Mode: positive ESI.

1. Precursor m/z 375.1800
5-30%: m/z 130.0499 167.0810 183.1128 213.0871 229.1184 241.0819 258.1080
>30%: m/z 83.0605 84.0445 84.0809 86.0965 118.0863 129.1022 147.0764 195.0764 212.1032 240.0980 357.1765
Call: Small ions: 147.0764 C5H11N2O3+, 130.0499 C5H8NO3+, 129.1022 C6H13N2O+, 118.0863 C5H12NO2+, 86.0965 C5H12N+, 84.0809 C5H10N+, 84.0445 C4H6NO+, 83.0605 C4H7N2+. Observed at 0.5 min.

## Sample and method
The study covers: Pseudomonas, Bacillus
Mass spectrometer: Q Exactive
Preparation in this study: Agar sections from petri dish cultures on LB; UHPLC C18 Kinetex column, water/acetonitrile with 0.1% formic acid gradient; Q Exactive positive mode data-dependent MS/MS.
Medium: LB agar
Time: 96 h
Project: Pseud Bac timecourse 2
